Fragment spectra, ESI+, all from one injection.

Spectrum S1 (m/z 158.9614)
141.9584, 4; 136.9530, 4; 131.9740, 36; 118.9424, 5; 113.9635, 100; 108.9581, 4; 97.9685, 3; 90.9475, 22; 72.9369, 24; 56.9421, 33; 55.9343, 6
Likely inorganic or metal-containing ion. Confidence 0.80. Retention 14.9 min.

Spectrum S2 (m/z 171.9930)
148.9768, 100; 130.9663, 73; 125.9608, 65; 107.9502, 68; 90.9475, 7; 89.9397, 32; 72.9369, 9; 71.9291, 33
Likely inorganic or metal-containing ion. Confidence 0.80. Retention 14.9 min.

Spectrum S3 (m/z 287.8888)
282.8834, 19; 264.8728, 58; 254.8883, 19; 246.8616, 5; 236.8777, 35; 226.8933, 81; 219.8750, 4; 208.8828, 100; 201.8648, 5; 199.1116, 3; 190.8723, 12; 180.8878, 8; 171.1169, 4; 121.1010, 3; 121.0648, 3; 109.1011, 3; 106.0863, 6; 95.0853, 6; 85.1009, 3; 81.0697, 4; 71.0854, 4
Likely inorganic or metal-containing ion. Confidence 0.80. Retention 14.9 min.

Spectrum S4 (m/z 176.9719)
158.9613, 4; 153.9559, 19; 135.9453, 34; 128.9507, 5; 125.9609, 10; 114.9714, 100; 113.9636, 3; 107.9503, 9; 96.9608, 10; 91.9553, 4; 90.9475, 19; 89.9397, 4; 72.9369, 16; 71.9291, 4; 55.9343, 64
Likely inorganic or metal-containing ion. Confidence 0.80. Retention 14.9 min.

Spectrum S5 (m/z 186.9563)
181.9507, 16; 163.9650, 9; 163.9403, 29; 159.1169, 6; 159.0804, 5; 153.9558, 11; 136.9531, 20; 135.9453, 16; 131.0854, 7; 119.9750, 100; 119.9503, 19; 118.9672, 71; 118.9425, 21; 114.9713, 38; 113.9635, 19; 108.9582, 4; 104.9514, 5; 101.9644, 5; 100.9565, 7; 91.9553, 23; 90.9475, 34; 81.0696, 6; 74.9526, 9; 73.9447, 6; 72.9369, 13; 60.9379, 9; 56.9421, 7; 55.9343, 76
Likely inorganic or metal-containing ion. Confidence 0.80. Retention 14.9 min.

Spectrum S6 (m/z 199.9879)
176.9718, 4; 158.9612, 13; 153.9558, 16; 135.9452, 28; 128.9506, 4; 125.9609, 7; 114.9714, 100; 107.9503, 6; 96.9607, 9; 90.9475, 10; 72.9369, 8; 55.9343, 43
Likely inorganic or metal-containing ion. Confidence 0.80. Retention 14.9 min.

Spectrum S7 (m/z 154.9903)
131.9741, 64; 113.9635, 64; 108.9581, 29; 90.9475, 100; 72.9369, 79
Likely inorganic or metal-containing ion. Confidence 0.80. Retention 14.9 min.

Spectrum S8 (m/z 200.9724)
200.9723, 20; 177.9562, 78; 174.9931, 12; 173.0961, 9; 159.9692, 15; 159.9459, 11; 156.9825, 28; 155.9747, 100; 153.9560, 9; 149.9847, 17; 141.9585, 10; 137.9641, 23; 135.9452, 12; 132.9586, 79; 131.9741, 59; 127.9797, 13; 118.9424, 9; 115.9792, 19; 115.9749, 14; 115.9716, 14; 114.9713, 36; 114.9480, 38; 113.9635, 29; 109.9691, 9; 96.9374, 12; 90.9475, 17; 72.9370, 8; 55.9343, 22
Likely inorganic or metal-containing ion. Confidence 0.80. Retention 14.9 min.

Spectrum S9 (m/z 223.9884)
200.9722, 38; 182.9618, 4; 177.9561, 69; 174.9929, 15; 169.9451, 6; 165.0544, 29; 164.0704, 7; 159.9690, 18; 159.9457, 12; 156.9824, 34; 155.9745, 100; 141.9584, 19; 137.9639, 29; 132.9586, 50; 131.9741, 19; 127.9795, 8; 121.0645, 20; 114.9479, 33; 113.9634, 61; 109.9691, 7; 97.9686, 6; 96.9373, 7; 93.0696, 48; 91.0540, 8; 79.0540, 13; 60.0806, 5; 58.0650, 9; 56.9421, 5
Likely inorganic or metal-containing ion. Confidence 0.80. Retention 14.9 min.

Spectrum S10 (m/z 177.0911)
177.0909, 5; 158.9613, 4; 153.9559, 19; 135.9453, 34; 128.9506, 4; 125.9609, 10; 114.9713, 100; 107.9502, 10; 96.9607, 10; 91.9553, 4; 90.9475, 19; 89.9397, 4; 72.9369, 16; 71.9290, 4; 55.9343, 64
The ion is C11H13O2+. This ion alone may not settle the call. Much of the strong signal is not assigned to this ion. Retention 14.9 min.

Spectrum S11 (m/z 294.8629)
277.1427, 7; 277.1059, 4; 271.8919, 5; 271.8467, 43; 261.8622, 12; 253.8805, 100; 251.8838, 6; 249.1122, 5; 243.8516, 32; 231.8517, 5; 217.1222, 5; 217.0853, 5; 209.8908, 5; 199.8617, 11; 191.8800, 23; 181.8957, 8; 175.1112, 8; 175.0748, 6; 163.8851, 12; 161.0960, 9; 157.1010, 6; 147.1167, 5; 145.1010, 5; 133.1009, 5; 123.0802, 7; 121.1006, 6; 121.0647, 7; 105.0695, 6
Likely inorganic or metal-containing ion. A better scan would help confirm this. Confidence 0.78. Retention 14.9 min.

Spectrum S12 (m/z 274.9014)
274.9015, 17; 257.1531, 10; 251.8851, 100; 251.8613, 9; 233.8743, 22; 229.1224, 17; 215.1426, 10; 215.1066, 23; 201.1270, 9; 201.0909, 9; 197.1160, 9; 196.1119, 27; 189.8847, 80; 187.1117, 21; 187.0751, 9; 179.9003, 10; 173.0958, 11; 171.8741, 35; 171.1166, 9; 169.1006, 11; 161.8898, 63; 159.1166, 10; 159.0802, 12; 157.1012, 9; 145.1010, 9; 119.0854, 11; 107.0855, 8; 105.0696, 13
Likely inorganic or metal-containing ion. A better scan would help confirm this. Confidence 0.78. Retention 14.9 min.

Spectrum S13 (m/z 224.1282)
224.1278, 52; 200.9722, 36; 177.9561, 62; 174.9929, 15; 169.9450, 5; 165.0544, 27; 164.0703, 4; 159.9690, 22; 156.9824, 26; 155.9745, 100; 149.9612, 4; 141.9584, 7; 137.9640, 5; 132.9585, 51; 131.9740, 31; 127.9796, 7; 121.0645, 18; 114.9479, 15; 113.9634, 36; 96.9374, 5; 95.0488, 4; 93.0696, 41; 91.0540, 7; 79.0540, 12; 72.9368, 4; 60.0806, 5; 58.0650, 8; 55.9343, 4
Precursor loses C3H9N to 165.0544. Tentative composition C12H18NO3+. Much of the strong signal is not assigned to this ion. Retention 14.9 min.

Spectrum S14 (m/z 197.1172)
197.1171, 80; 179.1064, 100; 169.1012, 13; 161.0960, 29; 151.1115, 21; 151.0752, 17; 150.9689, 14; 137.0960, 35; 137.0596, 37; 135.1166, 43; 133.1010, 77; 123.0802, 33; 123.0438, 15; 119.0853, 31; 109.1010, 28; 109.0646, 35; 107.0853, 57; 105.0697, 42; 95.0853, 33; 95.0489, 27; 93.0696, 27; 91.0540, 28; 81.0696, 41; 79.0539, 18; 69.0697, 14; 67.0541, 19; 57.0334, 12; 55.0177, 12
Precursor loses H2O to 179.1064, 2 H2O to 161.0960, C2H4O2 to 137.0960, CH2O2 + H2O to 133.1010. Tentatively Loliolide, CC1(C)CC(O)CC2(C)OC(=O)C=C12 (C11H16O3, [M+H]+). Confidence 0.65. Retention 14.9 min.
Chance of each structure for C11H16O3 [M+H]+: 65% Loliolide, CC1(C)CC(O)CC2(C)OC(=O)C=C12; 35% not listed

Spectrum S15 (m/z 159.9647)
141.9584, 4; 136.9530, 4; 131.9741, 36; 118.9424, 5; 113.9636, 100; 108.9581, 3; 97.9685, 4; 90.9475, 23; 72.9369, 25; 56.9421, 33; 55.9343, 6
Likely inorganic or metal-containing ion. Confidence 0.80. Retention 14.9 min.

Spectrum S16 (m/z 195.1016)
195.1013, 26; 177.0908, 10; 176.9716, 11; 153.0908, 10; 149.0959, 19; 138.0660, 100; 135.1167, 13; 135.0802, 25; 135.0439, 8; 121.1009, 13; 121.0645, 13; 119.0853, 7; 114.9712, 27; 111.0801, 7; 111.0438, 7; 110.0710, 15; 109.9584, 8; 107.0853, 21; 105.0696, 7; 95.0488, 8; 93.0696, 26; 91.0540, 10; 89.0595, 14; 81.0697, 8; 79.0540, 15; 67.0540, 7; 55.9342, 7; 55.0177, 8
Precursor loses CH2O2 to 149.0959, C2H4O2 to 135.0802, C2H2O3 to 121.1009. C11H15O3+; most likely C11H14O3 as [M+H]+. No structure assigned. Confidence 0.88. Retention 14.9 min.

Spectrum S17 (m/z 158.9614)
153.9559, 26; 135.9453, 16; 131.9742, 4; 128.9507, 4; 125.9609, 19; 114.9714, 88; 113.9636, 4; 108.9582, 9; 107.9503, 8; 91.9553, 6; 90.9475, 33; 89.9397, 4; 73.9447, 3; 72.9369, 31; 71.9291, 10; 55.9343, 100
Likely inorganic or metal-containing ion. Confidence 0.80. Retention 15.0 min.

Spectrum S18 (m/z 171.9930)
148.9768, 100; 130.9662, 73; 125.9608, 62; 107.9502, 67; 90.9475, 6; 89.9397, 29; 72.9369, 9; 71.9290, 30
Likely inorganic or metal-containing ion. Confidence 0.80. Retention 15.0 min.

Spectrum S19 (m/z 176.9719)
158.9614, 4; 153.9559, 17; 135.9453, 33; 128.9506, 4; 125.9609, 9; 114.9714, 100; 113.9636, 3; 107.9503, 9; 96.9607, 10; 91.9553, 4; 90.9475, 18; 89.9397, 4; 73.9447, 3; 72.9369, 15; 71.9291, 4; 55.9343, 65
Likely inorganic or metal-containing ion. Confidence 0.80. Retention 15.0 min.

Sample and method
Mass spectrometer: Orbitrap Fusion Lumos
Method: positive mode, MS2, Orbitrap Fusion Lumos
Material: marine dissolved organic matter
Project: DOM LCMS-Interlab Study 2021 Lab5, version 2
